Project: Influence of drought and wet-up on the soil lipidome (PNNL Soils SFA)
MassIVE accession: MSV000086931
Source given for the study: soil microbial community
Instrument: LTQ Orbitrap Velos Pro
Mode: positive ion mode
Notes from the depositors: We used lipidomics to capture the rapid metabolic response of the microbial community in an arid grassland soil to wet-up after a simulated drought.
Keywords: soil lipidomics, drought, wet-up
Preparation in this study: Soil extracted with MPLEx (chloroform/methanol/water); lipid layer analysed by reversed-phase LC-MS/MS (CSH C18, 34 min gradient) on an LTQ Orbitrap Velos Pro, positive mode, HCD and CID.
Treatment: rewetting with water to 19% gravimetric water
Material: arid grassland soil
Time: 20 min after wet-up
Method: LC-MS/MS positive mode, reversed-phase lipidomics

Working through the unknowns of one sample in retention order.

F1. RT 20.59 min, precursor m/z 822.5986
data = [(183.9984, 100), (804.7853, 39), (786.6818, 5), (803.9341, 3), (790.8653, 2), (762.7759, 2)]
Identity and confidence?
Tentative composition C47H85NO8P+. A better scan would help confirm this.

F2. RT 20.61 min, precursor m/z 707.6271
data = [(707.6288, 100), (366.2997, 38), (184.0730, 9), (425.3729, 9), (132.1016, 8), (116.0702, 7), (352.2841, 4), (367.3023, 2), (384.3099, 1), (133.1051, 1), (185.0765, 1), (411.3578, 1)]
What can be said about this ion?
Tentative formulas, best first: C43H83N2O5+ 0.81. Under C43H83N2O5+: main product ions: 425.3729 C25H49N2O3+, 366.2997 C22H40NO3+, 352.2841 C21H38NO3+, 132.1016 C6H14NO2+, 116.0702 C5H10NO2+.

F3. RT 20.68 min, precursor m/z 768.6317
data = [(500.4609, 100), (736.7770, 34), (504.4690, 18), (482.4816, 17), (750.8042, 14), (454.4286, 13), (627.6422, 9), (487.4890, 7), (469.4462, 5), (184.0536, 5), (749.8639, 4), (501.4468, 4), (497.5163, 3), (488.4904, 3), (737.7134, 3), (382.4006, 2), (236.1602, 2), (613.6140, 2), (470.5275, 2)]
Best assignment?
Tentative composition C45H86NO8+. A better scan would help confirm this.

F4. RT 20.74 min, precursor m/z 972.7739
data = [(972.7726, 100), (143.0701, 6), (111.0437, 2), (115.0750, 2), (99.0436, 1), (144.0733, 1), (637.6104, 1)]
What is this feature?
Fragments with one fitting formula: 143.0701 C7H11O3+, 115.0750 C6H11O2+, 111.0437 C6H7O2+, 99.0436 C5H7O2+.

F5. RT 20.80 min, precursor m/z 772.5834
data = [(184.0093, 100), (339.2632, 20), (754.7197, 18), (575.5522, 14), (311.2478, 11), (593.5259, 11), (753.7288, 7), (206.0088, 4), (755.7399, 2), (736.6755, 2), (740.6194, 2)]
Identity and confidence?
Tentative composition C43H83NO8P+. A better scan would help confirm this.

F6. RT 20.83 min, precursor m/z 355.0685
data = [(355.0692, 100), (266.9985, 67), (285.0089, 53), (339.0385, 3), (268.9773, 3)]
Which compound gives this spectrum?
Reads as siloxane background ion. (p = 0.95)

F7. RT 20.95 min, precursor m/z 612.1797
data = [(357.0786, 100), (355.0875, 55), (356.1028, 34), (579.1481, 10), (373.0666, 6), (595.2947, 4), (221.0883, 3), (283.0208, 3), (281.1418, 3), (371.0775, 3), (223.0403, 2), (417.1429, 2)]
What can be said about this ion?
Reads as siloxane background ion. A better scan would help confirm this. (p = 0.93)

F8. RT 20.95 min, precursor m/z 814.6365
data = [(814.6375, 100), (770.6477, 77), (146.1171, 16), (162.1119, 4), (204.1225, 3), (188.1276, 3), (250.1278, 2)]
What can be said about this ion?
Mass differences fit CO2 to 770.6477. Fragments with one fitting formula: 146.1171 C7H16NO2+.
